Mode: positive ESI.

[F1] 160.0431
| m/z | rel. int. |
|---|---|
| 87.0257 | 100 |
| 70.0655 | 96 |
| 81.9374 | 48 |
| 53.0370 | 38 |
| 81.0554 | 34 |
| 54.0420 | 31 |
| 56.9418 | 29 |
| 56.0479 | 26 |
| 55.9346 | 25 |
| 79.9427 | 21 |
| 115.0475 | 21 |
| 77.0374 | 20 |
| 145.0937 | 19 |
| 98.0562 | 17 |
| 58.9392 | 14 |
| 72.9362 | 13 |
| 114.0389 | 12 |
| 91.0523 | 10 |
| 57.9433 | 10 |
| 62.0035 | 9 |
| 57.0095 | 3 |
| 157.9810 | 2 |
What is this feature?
Best ion formula, uncertain: C6H10NO2S+. Much of the strong signal is not assigned to this ion. Elutes at 198 s.

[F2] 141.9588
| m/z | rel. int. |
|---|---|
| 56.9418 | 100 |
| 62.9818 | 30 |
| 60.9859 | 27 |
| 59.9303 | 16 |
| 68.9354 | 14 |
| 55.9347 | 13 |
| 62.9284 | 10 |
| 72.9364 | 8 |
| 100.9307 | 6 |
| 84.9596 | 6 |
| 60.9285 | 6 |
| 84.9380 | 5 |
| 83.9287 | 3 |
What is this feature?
Reads as inorganic or metal-containing ion. (p = 0.80). Elutes at 161 s.

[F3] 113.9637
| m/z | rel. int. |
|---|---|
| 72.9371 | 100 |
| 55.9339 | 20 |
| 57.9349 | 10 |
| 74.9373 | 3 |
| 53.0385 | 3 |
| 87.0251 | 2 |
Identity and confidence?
Reads as inorganic or metal-containing ion. (p = 0.80). Elutes at 200 s.

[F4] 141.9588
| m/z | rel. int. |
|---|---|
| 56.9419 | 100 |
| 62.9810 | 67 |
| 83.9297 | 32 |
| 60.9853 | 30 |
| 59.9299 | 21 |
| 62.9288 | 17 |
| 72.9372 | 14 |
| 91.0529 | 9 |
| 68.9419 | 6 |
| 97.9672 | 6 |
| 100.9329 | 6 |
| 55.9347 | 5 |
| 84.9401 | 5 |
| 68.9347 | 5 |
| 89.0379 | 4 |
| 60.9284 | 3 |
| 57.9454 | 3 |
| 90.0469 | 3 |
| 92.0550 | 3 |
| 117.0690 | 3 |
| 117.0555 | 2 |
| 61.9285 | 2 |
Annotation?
Reads as inorganic or metal-containing ion. This scan alone may not settle the call. (p = 0.78). Elutes at 166 s.

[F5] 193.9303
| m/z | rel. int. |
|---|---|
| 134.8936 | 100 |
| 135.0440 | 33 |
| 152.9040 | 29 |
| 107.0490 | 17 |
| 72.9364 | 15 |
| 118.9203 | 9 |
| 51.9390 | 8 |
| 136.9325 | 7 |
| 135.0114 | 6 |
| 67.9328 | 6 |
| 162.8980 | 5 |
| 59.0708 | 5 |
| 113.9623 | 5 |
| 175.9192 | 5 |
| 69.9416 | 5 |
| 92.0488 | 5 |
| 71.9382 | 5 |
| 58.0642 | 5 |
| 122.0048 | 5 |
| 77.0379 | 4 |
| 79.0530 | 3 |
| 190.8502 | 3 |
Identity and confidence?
Reads as inorganic or metal-containing ion. (p = 0.80). Elutes at 162 s.

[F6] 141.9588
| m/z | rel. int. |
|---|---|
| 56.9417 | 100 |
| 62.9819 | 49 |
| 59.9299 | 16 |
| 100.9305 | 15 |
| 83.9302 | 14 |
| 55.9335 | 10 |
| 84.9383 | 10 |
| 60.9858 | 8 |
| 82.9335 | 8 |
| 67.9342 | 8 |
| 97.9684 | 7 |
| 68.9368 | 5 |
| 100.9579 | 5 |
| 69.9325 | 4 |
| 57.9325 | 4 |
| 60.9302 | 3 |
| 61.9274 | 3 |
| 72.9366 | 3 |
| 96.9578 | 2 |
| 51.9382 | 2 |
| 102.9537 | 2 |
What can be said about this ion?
Reads as inorganic or metal-containing ion. (p = 0.80). Elutes at 162 s.

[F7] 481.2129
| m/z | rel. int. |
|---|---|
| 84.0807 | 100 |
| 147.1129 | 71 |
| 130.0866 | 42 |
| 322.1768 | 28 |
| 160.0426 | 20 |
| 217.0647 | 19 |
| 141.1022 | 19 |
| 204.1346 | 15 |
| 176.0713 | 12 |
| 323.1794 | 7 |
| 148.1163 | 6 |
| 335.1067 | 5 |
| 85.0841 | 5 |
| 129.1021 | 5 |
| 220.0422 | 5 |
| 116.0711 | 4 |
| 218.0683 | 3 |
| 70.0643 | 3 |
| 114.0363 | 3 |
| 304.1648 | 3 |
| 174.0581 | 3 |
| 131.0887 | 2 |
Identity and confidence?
[M+H]+ of C22H32N4O6S; best candidate, uncertain: penicilloyl polylysine, CC1(C)SC(C(NC(=O)Cc2ccccc2)C(=O)NCCCCC(N)C(=O)O)NC1C(=O)O. (p = 0.52). Elutes at 188 s.
Peak formulas, by exact mass: 335.1067 C16H19N2O4S+; 220.0422 C11H10NO2S+; 204.1346 C8H18N3O3+; 176.0713 C10H10NO2+; 160.0426 C6H10NO2S+; 147.1129 C6H15N2O2+; 141.1022 C7H13N2O+; 130.0866 C6H12NO2+; 129.1021 C6H13N2O+; 84.0807 C5H10N+
Ranked candidates for C22H32N4O6S [M+H]+: 0.52 penicilloyl polylysine, CC1(C)SC(C(NC(=O)Cc2ccccc2)C(=O)NCCCCC(N)C(=O)O)NC1C(=O)O; 0.48 something else

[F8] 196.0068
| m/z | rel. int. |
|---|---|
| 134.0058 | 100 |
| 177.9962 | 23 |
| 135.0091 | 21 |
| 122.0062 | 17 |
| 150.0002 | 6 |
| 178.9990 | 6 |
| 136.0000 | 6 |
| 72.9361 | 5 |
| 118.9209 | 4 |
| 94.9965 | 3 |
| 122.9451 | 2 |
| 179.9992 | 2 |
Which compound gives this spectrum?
Likely formula C8H5NO3S ([M+H]+, ion C8H6NO3S+). This scan alone may not settle the call. (p = 0.90). Elutes at 181 s.
Peak formulas, by exact mass: 150.0002 C7H4NOS+ (loss of CH2O2); 134.0058 C7H4NS+ (loss of CH2O3); 122.0062 C6H4NS+ (loss of C2H2O3)

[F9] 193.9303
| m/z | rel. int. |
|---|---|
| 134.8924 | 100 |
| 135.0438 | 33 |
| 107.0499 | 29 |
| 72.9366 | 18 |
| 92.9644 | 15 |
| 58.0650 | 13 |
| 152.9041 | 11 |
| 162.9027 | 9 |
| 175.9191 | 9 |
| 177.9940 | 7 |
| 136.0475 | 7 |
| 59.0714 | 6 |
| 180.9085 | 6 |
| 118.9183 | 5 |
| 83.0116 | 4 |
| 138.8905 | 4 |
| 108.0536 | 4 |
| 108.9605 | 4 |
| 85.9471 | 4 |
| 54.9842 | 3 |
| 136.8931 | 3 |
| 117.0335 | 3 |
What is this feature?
Reads as inorganic or metal-containing ion. (p = 0.80). Elutes at 160 s.

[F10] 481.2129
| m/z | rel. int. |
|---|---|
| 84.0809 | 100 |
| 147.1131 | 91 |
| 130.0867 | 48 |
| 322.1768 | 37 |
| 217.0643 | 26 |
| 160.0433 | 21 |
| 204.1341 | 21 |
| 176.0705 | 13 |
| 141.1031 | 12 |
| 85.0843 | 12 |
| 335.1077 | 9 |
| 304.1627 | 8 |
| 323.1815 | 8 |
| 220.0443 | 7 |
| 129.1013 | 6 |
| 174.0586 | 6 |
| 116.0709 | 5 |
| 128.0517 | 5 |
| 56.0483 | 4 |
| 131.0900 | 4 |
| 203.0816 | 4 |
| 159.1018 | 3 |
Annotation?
[M+H]+ of C22H32N4O6S; best candidate, uncertain: penicilloyl polylysine, CC1(C)SC(C(NC(=O)Cc2ccccc2)C(=O)NCCCCC(N)C(=O)O)NC1C(=O)O. Class: Carboxylic acids and derivatives. (p = 0.52). Elutes at 199 s.
Peak formulas, by exact mass: 204.1341 C8H18N3O3+; 176.0705 C10H10NO2+; 174.0586 C7H12NO2S+; 160.0433 C6H10NO2S+; 147.1131 C6H15N2O2+; 130.0867 C6H12NO2+; 129.1013 C6H13N2O+; 128.0517 C6H10NS+; 116.0709 C5H10NO2+; 84.0809 C5H10N+; 56.0483 C3H6N+
Ranked candidates for C22H32N4O6S [M+H]+: 0.52 penicilloyl polylysine, CC1(C)SC(C(NC(=O)Cc2ccccc2)C(=O)NCCCCC(N)C(=O)O)NC1C(=O)O; 0.48 something else

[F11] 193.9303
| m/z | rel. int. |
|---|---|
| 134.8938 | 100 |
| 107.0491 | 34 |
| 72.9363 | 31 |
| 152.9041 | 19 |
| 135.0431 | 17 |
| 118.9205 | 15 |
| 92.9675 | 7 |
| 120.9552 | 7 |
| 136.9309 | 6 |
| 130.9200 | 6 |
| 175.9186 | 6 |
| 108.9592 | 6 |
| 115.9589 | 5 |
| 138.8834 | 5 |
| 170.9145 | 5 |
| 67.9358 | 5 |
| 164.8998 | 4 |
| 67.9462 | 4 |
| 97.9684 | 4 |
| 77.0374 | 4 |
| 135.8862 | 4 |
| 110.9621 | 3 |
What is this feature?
Reads as inorganic or metal-containing ion. (p = 0.80). Elutes at 158 s.

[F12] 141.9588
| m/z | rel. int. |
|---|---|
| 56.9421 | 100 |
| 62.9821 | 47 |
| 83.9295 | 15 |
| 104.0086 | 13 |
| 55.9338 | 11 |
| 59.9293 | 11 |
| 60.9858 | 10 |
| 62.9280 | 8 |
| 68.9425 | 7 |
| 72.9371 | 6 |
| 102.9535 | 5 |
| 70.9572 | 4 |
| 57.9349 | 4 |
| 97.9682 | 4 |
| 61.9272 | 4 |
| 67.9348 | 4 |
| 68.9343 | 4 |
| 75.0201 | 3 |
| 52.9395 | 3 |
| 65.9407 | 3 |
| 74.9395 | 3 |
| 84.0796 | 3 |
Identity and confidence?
Reads as inorganic or metal-containing ion. This scan alone may not settle the call. (p = 0.78). Elutes at 160 s.

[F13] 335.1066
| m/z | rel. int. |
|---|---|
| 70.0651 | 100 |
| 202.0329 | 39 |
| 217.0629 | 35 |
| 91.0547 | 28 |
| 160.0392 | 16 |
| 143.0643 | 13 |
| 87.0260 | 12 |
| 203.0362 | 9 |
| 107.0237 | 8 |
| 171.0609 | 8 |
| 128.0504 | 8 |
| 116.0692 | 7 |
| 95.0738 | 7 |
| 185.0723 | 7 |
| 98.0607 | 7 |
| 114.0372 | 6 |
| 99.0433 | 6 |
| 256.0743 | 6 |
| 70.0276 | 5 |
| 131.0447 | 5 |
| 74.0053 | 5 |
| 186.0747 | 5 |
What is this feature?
Likely Penicillin G, CC1(C)SC2C(NC(=O)Cc3ccccc3)C(=O)N2C1C(=O)O or a close isomer (C16H18N2O4S, [M+H]+). (p = 0.75). Elutes at 189 s.
Peak formulas, by exact mass: 217.0629 C8H13N2O3S+; 202.0329 C11H8NOS+; 186.0747 C8H12NO4+; 160.0392 C9H6NO2+; 143.0643 C6H11N2S+; 131.0447 C4H7N2O3+; 114.0372 C5H8NS+; 107.0237 C5H3N2O+; 99.0433 C5H7O2+; 98.0607 C5H8NO+; 91.0547 C7H7+; 87.0260 C4H7S+; 74.0053 C2H4NS+; 70.0651 C4H8N+; 70.0276 C3H4NO+
Ranked candidates for C16H18N2O4S [M+H]+: 0.41 Penicillin G, CC1(C)SC2C(NC(=O)Cc3ccccc3)C(=O)N2C1C(=O)O; 0.11 CC(C)(S)C1C(=O)OC2C(NC(=O)Cc3ccccc3)C(=O)N21; 0.08 benzylpenicillenic acid, CC(C)(S)C(NC=C1N=C(Cc2ccccc2)OC1=O)C(=O)O; 0.05 CC1(C)SC2(NC(=O)Cc3ccccc3)CC(=O)N2C1C(=O)O; 0.04 benzylpenillic acid, CC1(C)SC2C(C(=O)O)N=C(Cc3ccccc3)N2C1C(=O)O; 0.31 something else

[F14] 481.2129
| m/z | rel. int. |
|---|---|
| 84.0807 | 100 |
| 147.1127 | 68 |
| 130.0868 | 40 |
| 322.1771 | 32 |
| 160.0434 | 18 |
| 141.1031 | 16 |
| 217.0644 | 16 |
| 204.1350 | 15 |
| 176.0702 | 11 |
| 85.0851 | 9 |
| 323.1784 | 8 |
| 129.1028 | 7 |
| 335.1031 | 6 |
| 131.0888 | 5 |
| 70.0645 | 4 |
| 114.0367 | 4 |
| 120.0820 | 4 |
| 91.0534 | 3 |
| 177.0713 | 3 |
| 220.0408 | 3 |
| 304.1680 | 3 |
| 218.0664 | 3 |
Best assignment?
[M+H]+ of C22H32N4O6S; best candidate, uncertain: penicilloyl polylysine, CC1(C)SC(C(NC(=O)Cc2ccccc2)C(=O)NCCCCC(N)C(=O)O)NC1C(=O)O. (p = 0.52). Elutes at 189 s.
Peak formulas, by exact mass: 176.0702 C10H10NO2+; 160.0434 C6H10NO2S+; 147.1127 C6H15N2O2+; 130.0868 C6H12NO2+; 129.1028 C6H13N2O+; 84.0807 C5H10N+
Ranked candidates for C22H32N4O6S [M+H]+: 0.52 penicilloyl polylysine, CC1(C)SC(C(NC(=O)Cc2ccccc2)C(=O)NCCCCC(N)C(=O)O)NC1C(=O)O; 0.48 something else

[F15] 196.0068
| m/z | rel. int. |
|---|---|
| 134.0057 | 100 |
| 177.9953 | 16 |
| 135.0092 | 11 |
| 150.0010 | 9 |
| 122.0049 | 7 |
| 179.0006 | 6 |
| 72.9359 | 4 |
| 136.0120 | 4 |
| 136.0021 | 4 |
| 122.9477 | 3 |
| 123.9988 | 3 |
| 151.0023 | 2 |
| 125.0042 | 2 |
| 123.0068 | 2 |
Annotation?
Likely formula C8H5NO3S ([M+H]+, ion C8H6NO3S+). This scan alone may not settle the call. (p = 0.89). Elutes at 182 s.
Peak formulas, by exact mass: 150.0010 C7H4NOS+ (loss of CH2O2); 134.0057 C7H4NS+ (loss of CH2O3); 122.0049 C6H4NS+ (loss of C2H2O3)

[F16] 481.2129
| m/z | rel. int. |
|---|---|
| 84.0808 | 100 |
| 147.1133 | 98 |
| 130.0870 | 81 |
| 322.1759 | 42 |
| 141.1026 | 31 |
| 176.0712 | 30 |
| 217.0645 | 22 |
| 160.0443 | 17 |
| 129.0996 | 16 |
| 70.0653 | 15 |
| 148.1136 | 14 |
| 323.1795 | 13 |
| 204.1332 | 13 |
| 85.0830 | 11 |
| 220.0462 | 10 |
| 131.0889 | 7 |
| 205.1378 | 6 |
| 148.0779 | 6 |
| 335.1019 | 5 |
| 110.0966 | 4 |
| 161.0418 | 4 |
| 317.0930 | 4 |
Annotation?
[M+H]+ of C22H32N4O6S; best candidate, uncertain: penicilloyl polylysine, CC1(C)SC(C(NC(=O)Cc2ccccc2)C(=O)NCCCCC(N)C(=O)O)NC1C(=O)O. Class: Carboxylic acids and derivatives. (p = 0.51). Elutes at 190 s.
Peak formulas, by exact mass: 335.1019 C11H19N4O6S+; 322.1759 C16H24N3O4+; 220.0462 C10H8N2O4+•; 204.1332 C8H18N3O3+; 176.0712 C10H10NO2+; 161.0418 C10H9S+; 148.0779 C6H14NOS+; 147.1133 C6H15N2O2+; 141.1026 C7H13N2O+; 130.0870 C6H12NO2+; 110.0966 C7H12N+; 84.0808 C5H10N+; 70.0653 C4H8N+
Ranked candidates for C22H32N4O6S [M+H]+: 0.51 penicilloyl polylysine, CC1(C)SC(C(NC(=O)Cc2ccccc2)C(=O)NCCCCC(N)C(=O)O)NC1C(=O)O; 0.49 something else

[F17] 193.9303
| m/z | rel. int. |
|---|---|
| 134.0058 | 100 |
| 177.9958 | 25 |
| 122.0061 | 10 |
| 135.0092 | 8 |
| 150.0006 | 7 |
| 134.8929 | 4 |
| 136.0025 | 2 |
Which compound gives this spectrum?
Reads as inorganic or metal-containing ion. This scan alone may not settle the call. (p = 0.78). Elutes at 171 s.

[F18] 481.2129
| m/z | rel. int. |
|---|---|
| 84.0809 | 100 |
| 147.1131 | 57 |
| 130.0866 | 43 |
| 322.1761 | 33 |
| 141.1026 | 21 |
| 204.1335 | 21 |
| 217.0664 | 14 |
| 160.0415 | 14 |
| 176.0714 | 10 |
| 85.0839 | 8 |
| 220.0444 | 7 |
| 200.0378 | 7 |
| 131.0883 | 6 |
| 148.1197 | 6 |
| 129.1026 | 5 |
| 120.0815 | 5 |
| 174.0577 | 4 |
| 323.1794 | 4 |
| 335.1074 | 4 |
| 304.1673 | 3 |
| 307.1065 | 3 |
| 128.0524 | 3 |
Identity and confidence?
[M+H]+ of C22H32N4O6S; best candidate, uncertain: penicilloyl polylysine, CC1(C)SC(C(NC(=O)Cc2ccccc2)C(=O)NCCCCC(N)C(=O)O)NC1C(=O)O. Class: Carboxylic acids and derivatives. (p = 0.52). Elutes at 200 s.
Peak formulas, by exact mass: 322.1761 C16H24N3O4+; 204.1335 C8H18N3O3+; 200.0378 C8H10NO3S+; 176.0714 C10H10NO2+; 174.0577 C7H12NO2S+; 160.0415 C6H10NO2S+; 147.1131 C6H15N2O2+; 141.1026 C7H13N2O+; 130.0866 C6H12NO2+; 129.1026 C6H13N2O+; 120.0815 C8H10N+; 84.0809 C5H10N+
Ranked candidates for C22H32N4O6S [M+H]+: 0.52 penicilloyl polylysine, CC1(C)SC(C(NC(=O)Cc2ccccc2)C(=O)NCCCCC(N)C(=O)O)NC1C(=O)O; 0.48 something else

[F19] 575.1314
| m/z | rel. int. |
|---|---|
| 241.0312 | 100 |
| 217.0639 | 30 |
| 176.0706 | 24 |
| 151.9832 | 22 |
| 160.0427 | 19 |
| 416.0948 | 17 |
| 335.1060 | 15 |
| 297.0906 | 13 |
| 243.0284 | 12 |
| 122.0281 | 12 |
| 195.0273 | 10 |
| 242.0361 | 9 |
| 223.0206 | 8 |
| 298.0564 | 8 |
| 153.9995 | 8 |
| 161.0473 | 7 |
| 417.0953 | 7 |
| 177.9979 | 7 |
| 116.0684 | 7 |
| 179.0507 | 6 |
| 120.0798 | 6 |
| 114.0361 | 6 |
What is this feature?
Likely CC1(C)SC(C(NC(=O)Cc2ccccc2)C(=O)NC(CSSCC(N)C(=O)O)C(=O)O)NC1C(=O)O or a close isomer (C22H30N4O8S3, [M+H]+). Class: Carboxylic acids and derivatives. (p = 0.71). Elutes at 198 s.
Peak formulas, by exact mass: 176.0706 C10H10NO2+; 160.0427 C6H10NO2S+; 153.9995 C3H8NO2S2+; 120.0798 C8H10N+; 114.0361 C5H8NS+
Ranked candidates for C22H30N4O8S3 [M+H]+: 0.71 CC1(C)SC(C(NC(=O)Cc2ccccc2)C(=O)NC(CSSCC(N)C(=O)O)C(=O)O)NC1C(=O)O; 0.29 something else

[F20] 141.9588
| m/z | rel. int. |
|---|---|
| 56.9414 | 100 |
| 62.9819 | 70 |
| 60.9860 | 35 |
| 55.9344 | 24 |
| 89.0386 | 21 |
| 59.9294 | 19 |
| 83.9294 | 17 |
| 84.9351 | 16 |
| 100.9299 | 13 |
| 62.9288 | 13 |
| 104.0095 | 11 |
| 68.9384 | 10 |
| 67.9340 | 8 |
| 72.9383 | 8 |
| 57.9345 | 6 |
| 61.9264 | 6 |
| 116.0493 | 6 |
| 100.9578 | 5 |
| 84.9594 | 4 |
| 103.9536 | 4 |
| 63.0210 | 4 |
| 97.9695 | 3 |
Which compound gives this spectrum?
Reads as inorganic or metal-containing ion. (p = 0.80). Elutes at 174 s.

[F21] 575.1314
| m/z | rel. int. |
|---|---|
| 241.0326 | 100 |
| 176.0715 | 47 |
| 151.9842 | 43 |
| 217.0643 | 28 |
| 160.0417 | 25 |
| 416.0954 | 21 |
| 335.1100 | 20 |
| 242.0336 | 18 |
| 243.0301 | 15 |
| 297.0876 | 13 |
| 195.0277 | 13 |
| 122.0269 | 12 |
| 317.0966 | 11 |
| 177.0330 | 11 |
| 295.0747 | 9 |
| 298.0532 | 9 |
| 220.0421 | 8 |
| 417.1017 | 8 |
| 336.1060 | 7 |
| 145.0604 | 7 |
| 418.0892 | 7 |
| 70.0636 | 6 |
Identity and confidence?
Likely CC1(C)SC(C(NC(=O)Cc2ccccc2)C(=O)NC(CSSCC(N)C(=O)O)C(=O)O)NC1C(=O)O or a close isomer (C22H30N4O8S3, [M+H]+). Class: Carboxylic acids and derivatives. (p = 0.71). Elutes at 197 s.
Peak formulas, by exact mass: 220.0421 C11H10NO2S+; 195.0277 C9H7O5+; 176.0715 C10H10NO2+; 160.0417 C6H10NO2S+; 151.9842 C3H6NO2S2+; 145.0604 C5H9N2O3+; 122.0269 C3H8NO2S+
Ranked candidates for C22H30N4O8S3 [M+H]+: 0.71 CC1(C)SC(C(NC(=O)Cc2ccccc2)C(=O)NC(CSSCC(N)C(=O)O)C(=O)O)NC1C(=O)O; 0.29 something else

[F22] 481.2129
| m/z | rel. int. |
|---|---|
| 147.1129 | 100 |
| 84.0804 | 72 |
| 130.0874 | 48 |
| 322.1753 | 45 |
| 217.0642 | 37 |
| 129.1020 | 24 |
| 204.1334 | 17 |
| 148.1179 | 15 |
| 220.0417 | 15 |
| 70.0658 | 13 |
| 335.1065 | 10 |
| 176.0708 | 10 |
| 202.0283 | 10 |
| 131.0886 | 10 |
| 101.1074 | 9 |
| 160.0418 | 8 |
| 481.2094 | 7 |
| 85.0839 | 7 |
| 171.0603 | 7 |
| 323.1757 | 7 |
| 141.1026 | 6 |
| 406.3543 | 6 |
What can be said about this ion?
[M+H]+ of C22H32N4O6S; best candidate, uncertain: penicilloyl polylysine, CC1(C)SC(C(NC(=O)Cc2ccccc2)C(=O)NCCCCC(N)C(=O)O)NC1C(=O)O. (p = 0.51). Elutes at 192 s.
Peak formulas, by exact mass: 481.2094 precursor; 335.1065 C16H19N2O4S+; 322.1753 C16H24N3O4+; 220.0417 C11H10NO2S+; 204.1334 C8H18N3O3+; 176.0708 C10H10NO2+; 171.0603 C3H11N2O6+; 160.0418 C6H10NO2S+; 147.1129 C6H15N2O2+; 141.1026 C7H13N2O+; 129.1020 C6H13N2O+; 101.1074 C5H13N2+; 84.0804 C5H10N+; 70.0658 C4H8N+
Ranked candidates for C22H32N4O6S [M+H]+: 0.51 penicilloyl polylysine, CC1(C)SC(C(NC(=O)Cc2ccccc2)C(=O)NCCCCC(N)C(=O)O)NC1C(=O)O; 0.49 something else

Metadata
Organism: Mus musculus
MS platform: 1200 series LC/MSD SL
Preparation in this study: Acetonitrile extraction of agarose co-culture of murine fallopian tube cells and ovarian tissue; LC-MS/MS on an Agilent 1200 series LC/MSD SL.
Material: co-culture of fallopian tube cells and ovarian tissue in agarose
Extract: acetonitrile
Study: Norepinephrine extraction from mouse ovary
